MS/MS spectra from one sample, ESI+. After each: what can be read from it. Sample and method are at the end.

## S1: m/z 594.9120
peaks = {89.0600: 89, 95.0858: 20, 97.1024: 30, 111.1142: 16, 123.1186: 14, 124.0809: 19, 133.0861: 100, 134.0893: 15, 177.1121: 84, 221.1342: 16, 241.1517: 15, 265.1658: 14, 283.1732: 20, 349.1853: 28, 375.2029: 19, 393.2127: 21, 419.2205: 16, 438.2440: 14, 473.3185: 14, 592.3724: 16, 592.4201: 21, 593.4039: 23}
Small ions: 95.0858 C7H11+, 89.0600 C4H9O2+. Possible markers: 89.0600 (polyethylene glycol unit). Formula: undetermined. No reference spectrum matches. It comes off at 460 s.

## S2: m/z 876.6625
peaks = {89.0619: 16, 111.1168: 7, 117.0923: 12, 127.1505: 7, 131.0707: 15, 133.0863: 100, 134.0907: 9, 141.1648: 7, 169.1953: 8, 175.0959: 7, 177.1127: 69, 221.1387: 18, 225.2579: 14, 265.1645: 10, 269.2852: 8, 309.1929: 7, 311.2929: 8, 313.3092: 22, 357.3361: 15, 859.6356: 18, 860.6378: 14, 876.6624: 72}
[M+NH4]+ of C44H90O15; a weak lead is CCCCCCCCCCCCCCCCOCCOCCOCCOCCOCCOCCOCCOCCOCCOCCOCCOCCOCCOCCO or something close to it. Confidence 0.51. It comes off at 461 s.
Peak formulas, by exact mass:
- 111.1168 C8H15+
- 131.0707 C6H11O3+
- 133.0863 C6H13O3+
- 141.1648 C10H21+
- 169.1953 C12H25+
- 175.0959 C8H15O4+
- 177.1127 C8H17O4+
- 221.1387 C10H21O5+
- 225.2579 C16H33+
- 265.1645 C12H25O6+
- 269.2852 C18H37O+
- 311.2929 C20H39O2+
- 313.3092 C20H41O2+
- 357.3361 C22H45O3+
- 859.6356 C44H91O15+ (NH3 lost)
- 876.6624 precursor
Structure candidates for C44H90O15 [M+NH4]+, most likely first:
- CCCCCCCCCCCCCCCCOCCOCCOCCOCCOCCOCCOCCOCCOCCOCCOCCOCCOCCOCCO, p=0.33
- something else, p=0.67

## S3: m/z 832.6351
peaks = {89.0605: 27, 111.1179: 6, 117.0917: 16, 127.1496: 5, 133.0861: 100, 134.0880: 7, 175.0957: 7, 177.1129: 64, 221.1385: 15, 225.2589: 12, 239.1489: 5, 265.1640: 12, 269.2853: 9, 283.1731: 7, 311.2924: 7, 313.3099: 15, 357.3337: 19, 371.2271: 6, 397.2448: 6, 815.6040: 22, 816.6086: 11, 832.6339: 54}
Likely formula C42H86O14 ([M+NH4]+, ion C42H90NO14+). Confidence 0.81. It comes off at 463 s.
Peak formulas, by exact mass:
- 89.0605 C4H9O2+
- 117.0917 C6H13O2+
- 133.0861 C6H13O3+
- 175.0957 C8H15O4+
- 177.1129 C8H17O4+
- 221.1385 C10H21O5+
- 225.2589 C16H33+
- 239.1489 C10H23O6+
- 265.1640 C12H25O6+
- 269.2853 C18H37O+
- 313.3099 C20H41O2+
- 371.2271 C16H35O9+
- 397.2448 C18H37O9+
- 815.6040 C42H87O14+ (NH3 lost)
- 816.6086 C41H86NO14+ (CH4 lost)
- 832.6339 precursor
Structure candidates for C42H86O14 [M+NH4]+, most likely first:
- CCCCCCCCCCCCCCCCOCCOCCOCCOCCOCCOCCOCCOCCOCCOCCOCCOCCOCCO, p=0.26
- something else, p=0.74

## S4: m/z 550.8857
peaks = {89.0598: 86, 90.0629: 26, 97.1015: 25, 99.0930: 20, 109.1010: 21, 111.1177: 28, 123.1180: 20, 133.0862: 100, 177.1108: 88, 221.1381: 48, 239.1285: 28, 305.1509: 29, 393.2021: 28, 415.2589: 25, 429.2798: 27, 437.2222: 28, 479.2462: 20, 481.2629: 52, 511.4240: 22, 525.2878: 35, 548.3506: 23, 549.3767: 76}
Small ions: 133.0862 C6H13O3+, 111.1177 C8H15+, 109.1010 C8H13+, 97.1015 C7H13+, 89.0598 C4H9O2+. Possible markers: 133.0862 (polyethylene glycol unit), 89.0598 (polyethylene glycol unit). Formula: undetermined. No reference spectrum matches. It comes off at 463 s.

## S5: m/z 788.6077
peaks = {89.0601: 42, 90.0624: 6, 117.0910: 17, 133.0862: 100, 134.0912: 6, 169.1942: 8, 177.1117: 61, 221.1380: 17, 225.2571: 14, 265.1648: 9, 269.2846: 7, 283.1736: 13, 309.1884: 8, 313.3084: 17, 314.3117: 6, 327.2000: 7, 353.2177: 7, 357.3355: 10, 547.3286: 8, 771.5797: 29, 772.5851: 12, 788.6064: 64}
[M+NH4]+ of C40H82O13; a weak lead is CCCCCCCCCCCCCCCCOCCOCCOCCOCCOCCOCCOCCOCCOCCOCCOCCOCCO or something close to it. Confidence 0.51. It comes off at 464 s.
Peak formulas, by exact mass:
- 89.0601 C4H9O2+
- 117.0910 C6H13O2+
- 133.0862 C6H13O3+
- 169.1942 C12H25+
- 177.1117 C8H17O4+
- 221.1380 C10H21O5+
- 225.2571 C16H33+
- 265.1648 C12H25O6+
- 269.2846 C18H37O+
- 283.1736 C12H27O7+
- 313.3084 C20H41O2+
- 327.2000 C14H31O8+
- 353.2177 C16H33O8+
- 357.3355 C22H45O3+
- 771.5797 C40H83O13+ (NH3 lost)
- 788.6064 precursor
Structure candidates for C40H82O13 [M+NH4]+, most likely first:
- CCCCCCCCCCCCCCCCOCCOCCOCCOCCOCCOCCOCCOCCOCCOCCOCCOCCO, p=0.35
- CCCCCCCCCCCCC(CC)COCCOCCOCCOCCOCCOCCOCCOCCOCCOCCOCCOCCO, p=0.03
- something else, p=0.62

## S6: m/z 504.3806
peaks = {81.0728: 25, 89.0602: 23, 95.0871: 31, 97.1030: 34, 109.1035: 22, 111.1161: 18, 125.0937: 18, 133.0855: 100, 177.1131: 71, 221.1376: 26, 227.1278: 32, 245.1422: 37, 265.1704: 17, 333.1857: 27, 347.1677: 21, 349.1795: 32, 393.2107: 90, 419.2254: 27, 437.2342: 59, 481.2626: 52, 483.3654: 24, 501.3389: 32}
Tentative composition C27H55NO5P+. Some main peaks are unassigned, so the spectrum may be mixed. It comes off at 465 s.

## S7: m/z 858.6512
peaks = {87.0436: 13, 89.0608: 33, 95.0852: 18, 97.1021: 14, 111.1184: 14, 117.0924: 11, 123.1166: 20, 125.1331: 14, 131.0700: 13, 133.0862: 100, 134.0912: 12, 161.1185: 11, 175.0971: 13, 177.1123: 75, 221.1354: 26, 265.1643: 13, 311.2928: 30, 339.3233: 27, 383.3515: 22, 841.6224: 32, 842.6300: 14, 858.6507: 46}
Mass differences fit NH3 to 841.6224. Small ions: 125.1331 C9H17+, 123.1166 C9H15+, 97.1021 C7H13+, 95.0852 C7H11+, 87.0436 C4H7O2+. Formula: undetermined. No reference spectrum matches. It comes off at 470 s.

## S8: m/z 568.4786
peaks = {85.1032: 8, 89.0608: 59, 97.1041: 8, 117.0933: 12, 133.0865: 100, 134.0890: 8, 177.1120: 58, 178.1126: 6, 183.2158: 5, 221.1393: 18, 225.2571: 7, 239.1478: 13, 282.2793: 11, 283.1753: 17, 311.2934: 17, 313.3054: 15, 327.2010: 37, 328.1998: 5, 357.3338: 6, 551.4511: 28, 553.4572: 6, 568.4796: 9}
[M+NH4]+ of C30H62O8; a weak lead is CCCCCCCCCCCCCCCCOCCOCCOCCOCCOCCOCCOCCO or something close to it. Confidence 0.64. It comes off at 471 s.
Peak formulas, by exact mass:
- 225.2571 C16H33+
- 239.1478 C10H23O6+
- 282.2793 C18H36NO+
- 283.1753 C12H27O7+
- 311.2934 C20H39O2+
- 327.2010 C14H31O8+
- 551.4511 C30H63O8+ (NH3 lost)
- 568.4796 precursor
Structure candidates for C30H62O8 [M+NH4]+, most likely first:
- CCCCCCCCCCCCCCCCOCCOCCOCCOCCOCCOCCOCCO, p=0.64
- something else, p=0.36

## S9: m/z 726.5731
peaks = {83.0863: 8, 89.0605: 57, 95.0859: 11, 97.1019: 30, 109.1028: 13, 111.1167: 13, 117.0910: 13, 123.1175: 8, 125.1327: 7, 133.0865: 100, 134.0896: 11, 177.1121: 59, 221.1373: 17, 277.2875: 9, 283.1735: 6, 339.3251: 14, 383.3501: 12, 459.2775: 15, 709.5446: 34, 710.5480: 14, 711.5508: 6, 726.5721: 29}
[M+NH4]+ of C38H76O11; a weak lead is CCCCCCCCC=CCCCCCCCCOCCOCCOCCOCCOCCOCCOCCOCCOCCOCCO or something close to it. Confidence 0.52. It comes off at 472 s.
Peak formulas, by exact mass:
- 83.0863 C6H11+
- 95.0859 C7H11+
- 97.1019 C7H13+
- 111.1167 C8H15+
- 117.0910 C6H13O2+
- 123.1175 C9H15+
- 125.1327 C9H17+
- 277.2875 C20H37+
- 283.1735 C12H27O7+
- 339.3251 C22H43O2+
- 383.3501 C24H47O3+
- 459.2775 C20H43O11+
- 709.5446 C38H77O11+ (NH3 lost)
- 726.5721 precursor
Structure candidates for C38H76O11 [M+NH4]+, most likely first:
- CCCCCCCCC=CCCCCCCCCOCCOCCOCCOCCOCCOCCOCCOCCOCCOCCO, p=0.39
- something else, p=0.61

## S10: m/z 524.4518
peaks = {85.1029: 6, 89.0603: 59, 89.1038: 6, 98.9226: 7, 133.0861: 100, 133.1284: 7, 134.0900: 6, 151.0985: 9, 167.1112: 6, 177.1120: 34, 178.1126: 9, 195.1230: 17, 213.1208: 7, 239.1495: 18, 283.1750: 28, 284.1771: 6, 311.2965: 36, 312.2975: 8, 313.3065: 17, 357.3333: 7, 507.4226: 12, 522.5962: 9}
Likely formula C28H58O7 ([M+NH4]+, ion C28H62NO7+). Likely class: Organooxygen compounds. Confidence 0.75. It comes off at 473 s.
Peak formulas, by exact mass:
- 195.1230 C8H19O5+
- 239.1495 C10H23O6+
- 283.1750 C12H27O7+
- 507.4226 C28H59O7+ (NH3 lost)
Structure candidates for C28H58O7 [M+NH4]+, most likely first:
- CCCCCCCCCCCCCCCCOCCOCCOCCOCCOCCOCCO, p=0.44
- CCCCCCCCOCCOCCOCCOCCOCCOCCOCCCCCCCC, p=0.05
- CCCCCCCCCCOCCOCCOCCOCCOCCOCCOCCCCCC, p=0.04
- something else, p=0.47

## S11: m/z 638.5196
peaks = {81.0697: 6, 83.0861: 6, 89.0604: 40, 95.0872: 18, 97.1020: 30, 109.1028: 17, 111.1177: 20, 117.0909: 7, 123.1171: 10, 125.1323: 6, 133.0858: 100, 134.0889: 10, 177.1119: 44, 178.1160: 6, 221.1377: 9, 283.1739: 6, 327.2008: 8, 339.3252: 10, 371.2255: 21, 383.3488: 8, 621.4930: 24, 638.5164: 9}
[M+NH4]+ of C34H68O9; a weak lead is CCCCCCCCC=CCCCCCCCCOCCOCCOCCOCCOCCOCCOCCOCCO or something close to it. Confidence 0.55. It comes off at 475 s.
Peak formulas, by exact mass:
- 81.0697 C6H9+
- 83.0861 C6H11+
- 97.1020 C7H13+
- 111.1177 C8H15+
- 117.0909 C6H13O2+
- 123.1171 C9H15+
- 125.1323 C9H17+
- 283.1739 C12H27O7+
- 327.2008 C14H31O8+
- 339.3252 C22H43O2+
- 371.2255 C16H35O9+
- 621.4930 C34H69O9+ (NH3 lost)
- 638.5164 precursor
Structure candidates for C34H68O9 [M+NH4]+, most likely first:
- CCCCCCCCC=CCCCCCCCCOCCOCCOCCOCCOCCOCCOCCOCCO, p=0.55
- CCCCCCCCC=CCCCCCCCCC(O)COCCOCCOCCOCCOCCOCCOCCO, p=0.14
- something else, p=0.31

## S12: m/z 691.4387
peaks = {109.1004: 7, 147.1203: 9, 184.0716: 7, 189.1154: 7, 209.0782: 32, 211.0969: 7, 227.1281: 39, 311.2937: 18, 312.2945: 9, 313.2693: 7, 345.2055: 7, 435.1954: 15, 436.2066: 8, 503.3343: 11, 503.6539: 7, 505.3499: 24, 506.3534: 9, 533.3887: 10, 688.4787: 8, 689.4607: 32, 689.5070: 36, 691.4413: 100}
The ion is C37H64NaO10+. A better scan would help confirm this. It comes off at 485 s.

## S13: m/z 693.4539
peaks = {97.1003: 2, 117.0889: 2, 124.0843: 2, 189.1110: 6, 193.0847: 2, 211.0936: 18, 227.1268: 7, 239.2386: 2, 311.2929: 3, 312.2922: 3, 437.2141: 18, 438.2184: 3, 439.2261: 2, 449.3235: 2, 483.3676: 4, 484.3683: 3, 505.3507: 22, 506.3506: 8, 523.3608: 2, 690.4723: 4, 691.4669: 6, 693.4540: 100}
Tentative composition C37H66NaO10+. It comes off at 488 s.
Peak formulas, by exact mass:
- 97.1003 C7H13+
- 189.1110 C9H17O4+
- 211.0936 C9H16NaO4+
- 239.2386 C16H31O+
- 311.2929 C20H39O2+
- 437.2141 C21H34NaO8+
- 693.4540 precursor

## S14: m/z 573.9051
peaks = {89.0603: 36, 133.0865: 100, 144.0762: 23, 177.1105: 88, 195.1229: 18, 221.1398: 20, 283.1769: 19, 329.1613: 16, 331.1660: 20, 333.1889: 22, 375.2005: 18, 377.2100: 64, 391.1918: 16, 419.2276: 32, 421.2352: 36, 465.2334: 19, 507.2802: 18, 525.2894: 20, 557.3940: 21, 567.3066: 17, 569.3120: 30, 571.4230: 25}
Small ions: 144.0762 C5H10N3O2+, 133.0865 C6H13O3+, 89.0603 C4H9O2+. Possible markers: 133.0865 (polyethylene glycol unit), 89.0603 (polyethylene glycol unit). Formula: undetermined. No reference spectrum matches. It comes off at 489 s.

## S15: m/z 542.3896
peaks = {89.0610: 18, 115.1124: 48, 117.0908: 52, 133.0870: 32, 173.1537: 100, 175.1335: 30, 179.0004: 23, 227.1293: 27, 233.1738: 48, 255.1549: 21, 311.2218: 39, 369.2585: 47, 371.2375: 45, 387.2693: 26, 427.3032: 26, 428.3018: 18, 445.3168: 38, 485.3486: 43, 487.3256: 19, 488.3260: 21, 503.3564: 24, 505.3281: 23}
Tentative composition C26H56NO10+. The call may need more than this one scan. It comes off at 490 s.

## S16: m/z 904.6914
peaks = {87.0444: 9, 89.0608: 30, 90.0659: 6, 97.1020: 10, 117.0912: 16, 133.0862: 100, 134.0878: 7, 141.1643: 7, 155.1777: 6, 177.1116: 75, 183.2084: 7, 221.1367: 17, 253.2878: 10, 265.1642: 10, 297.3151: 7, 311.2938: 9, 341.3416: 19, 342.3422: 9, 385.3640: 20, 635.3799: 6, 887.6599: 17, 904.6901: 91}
[M+NH4]+ of C46H94O15; a weak lead is CCCCCCCCCCCCCCCCCCOCCOCCOCCOCCOCCOCCOCCOCCOCCOCCOCCOCCOCCOCCO or something close to it. Confidence 0.50. It comes off at 495 s.
Peak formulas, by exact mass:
- 87.0444 C4H7O2+
- 97.1020 C7H13+
- 117.0912 C6H13O2+
- 133.0862 C6H13O3+
- 141.1643 C10H21+
- 177.1116 C8H17O4+
- 253.2878 C18H37+
- 265.1642 C12H25O6+
- 297.3151 C20H41O+
- 311.2938 C20H39O2+
- 341.3416 C22H45O2+
- 904.6901 precursor
Structure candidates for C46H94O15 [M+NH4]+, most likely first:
- CCCCCCCCCCCCCCCCCCOCCOCCOCCOCCOCCOCCOCCOCCOCCOCCOCCOCCOCCOCCO, p=0.35
- something else, p=0.65

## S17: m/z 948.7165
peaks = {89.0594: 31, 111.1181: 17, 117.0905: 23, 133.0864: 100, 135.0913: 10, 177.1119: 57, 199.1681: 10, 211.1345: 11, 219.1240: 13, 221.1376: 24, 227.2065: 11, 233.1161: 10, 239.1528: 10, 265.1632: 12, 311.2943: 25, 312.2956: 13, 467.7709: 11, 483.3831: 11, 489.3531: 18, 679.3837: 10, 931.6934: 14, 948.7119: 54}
Mass differences fit NH3 to 931.6934. Small ions: 135.0913 C8H11N2+, 133.0864 C6H13O3+, 89.0594 C4H9O2+. Possible markers: 133.0864 (polyethylene glycol unit), 89.0594 (polyethylene glycol unit). Formula: undetermined. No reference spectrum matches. It comes off at 495 s.

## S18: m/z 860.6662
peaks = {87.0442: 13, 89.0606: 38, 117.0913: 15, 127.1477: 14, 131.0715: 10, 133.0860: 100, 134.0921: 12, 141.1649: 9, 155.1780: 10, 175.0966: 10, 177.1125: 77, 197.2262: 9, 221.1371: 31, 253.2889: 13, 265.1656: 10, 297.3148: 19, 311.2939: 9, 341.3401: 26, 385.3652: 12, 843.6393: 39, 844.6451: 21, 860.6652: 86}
Likely formula C44H90O14 ([M+NH4]+, ion C44H94NO14+). Confidence 0.73. It comes off at 497 s.
Peak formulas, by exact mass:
- 87.0442 C4H7O2+
- 89.0606 C4H9O2+
- 117.0913 C6H13O2+
- 127.1477 C9H19+
- 133.0860 C6H13O3+
- 175.0966 C8H15O4+
- 177.1125 C8H17O4+
- 197.2262 C14H29+
- 221.1371 C10H21O5+
- 253.2889 C18H37+
- 265.1656 C12H25O6+
- 297.3148 C20H41O+
- 311.2939 C20H39O2+
- 341.3401 C22H45O2+
- 843.6393 C44H91O14+ (NH3 lost)
- 860.6652 precursor
Structure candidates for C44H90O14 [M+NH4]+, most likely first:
- CCCCCCCCCCCCCCCCCCOCCOCCOCCOCCOCCOCCOCCOCCOCCOCCOCCOCCOCCO, p=0.33
- something else, p=0.67

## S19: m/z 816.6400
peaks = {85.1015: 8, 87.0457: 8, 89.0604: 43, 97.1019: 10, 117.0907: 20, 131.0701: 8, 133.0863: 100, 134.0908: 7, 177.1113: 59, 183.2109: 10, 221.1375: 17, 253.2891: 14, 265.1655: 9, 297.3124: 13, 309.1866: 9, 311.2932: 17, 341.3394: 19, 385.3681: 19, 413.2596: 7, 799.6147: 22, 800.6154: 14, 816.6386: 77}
[M+NH4]+ of C42H86O13; a weak lead is CCCCCCCCCCCCCCCCCCOCCOCCOCCOCCOCCOCCOCCOCCOCCOCCOCCOCCO or something close to it. Confidence 0.51. It comes off at 498 s.
Peak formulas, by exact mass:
- 85.1015 C6H13+
- 89.0604 C4H9O2+
- 97.1019 C7H13+
- 117.0907 C6H13O2+
- 131.0701 C6H11O3+
- 133.0863 C6H13O3+
- 177.1113 C8H17O4+
- 183.2109 C13H27+
- 221.1375 C10H21O5+
- 253.2891 C18H37+
- 265.1655 C12H25O6+
- 309.1866 C21H25O2+
- 311.2932 C20H39O2+
- 341.3394 C22H45O2+
- 385.3681 C24H49O3+
- 799.6147 C42H87O13+ (NH3 lost)
- 816.6386 precursor
Structure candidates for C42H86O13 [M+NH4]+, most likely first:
- CCCCCCCCCCCCCCCCCCOCCOCCOCCOCCOCCOCCOCCOCCOCCOCCOCCOCCO, p=0.40
- CC(CCC(COCCOCCOCCOCCOCCOCCOCCOCCOCCOCCOCCOCCO)C(C)CC(C)(C)C)CC(C)(C)C, p=0.03
- something else, p=0.57

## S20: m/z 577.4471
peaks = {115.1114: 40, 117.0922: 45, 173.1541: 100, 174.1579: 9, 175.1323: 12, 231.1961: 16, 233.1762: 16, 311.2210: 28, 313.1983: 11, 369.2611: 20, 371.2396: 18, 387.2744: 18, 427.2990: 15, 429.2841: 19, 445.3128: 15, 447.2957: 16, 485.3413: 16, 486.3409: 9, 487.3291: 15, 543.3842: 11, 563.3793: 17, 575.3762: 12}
Tentative composition C35H61O6+. A better scan would help confirm this. Confidence 0.83. It comes off at 500 s.
Peak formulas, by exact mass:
- 115.1114 C7H15O+
- 173.1541 C10H21O2+
- 175.1323 C9H19O3+
- 231.1961 C13H27O3+
- 233.1762 C12H25O4+
- 311.2210 C18H31O4+
- 387.2744 C21H39O6+ (C14H22 lost)

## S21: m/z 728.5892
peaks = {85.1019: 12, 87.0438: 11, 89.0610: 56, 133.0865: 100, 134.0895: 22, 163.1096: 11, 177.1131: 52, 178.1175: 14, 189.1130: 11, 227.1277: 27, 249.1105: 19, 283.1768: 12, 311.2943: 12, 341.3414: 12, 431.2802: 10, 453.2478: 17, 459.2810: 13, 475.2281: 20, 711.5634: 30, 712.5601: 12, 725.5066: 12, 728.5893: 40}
[M+NH4]+ of C38H78O11; a weak lead is CCCCCCCCCCCCCCCCCCOCCOCCOCCOCCOCCOCCOCCOCCOCCOCCO or something close to it. Likely class: Organooxygen compounds. Confidence 0.52. It comes off at 502 s.
Peak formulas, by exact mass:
- 85.1019 C6H13+
- 87.0438 C4H7O2+
- 189.1130 C9H17O4+
- 227.1277 C12H19O4+
- 283.1768 C12H27O7+
- 311.2943 C20H39O2+
- 341.3414 C22H45O2+
- 459.2810 C20H43O11+
- 711.5634 C38H79O11+ (NH3 lost)
- 712.5601 C37H78NO11+ (CH4 lost)
- 728.5893 precursor
Structure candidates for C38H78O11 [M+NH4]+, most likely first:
- CCCCCCCCCCCCCCCCCCOCCOCCOCCOCCOCCOCCOCCOCCOCCOCCO, p=0.38
- something else, p=0.62

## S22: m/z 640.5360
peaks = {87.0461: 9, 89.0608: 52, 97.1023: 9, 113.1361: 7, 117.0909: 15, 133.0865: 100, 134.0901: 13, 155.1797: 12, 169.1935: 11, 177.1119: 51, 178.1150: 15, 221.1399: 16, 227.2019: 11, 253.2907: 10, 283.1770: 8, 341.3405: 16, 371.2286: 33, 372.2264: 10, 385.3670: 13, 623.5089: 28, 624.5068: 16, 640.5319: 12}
Likely formula C34H70O9 ([M+NH4]+, ion C34H74NO9+). Confidence 0.78. It comes off at 504 s.
Peak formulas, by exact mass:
- 97.1023 C7H13+
- 117.0909 C6H13O2+
- 155.1797 C11H23+
- 227.2019 C14H27O2+
- 253.2907 C18H37+
- 283.1770 C12H27O7+
- 341.3405 C22H45O2+
- 371.2286 C16H35O9+
- 623.5089 C34H71O9+ (NH3 lost)
- 624.5068 C33H70NO9+ (CH4 lost)
- 640.5319 precursor
Structure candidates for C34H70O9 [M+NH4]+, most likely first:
- CCCCCCCCCCCCCCCCCCOCCOCCOCCOCCOCCOCCOCCOCCO, p=0.52
- something else, p=0.48

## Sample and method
Organism or sample type: Homo sapiens
Mass spectrometer: maXis
Time: clinic visit
Method: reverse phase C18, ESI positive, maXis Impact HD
Material: hand skin swab
Clinical group: transplant recipients, chronic illness
Side: Right
Treatment: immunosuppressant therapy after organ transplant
Extract: methanol 100%
Title: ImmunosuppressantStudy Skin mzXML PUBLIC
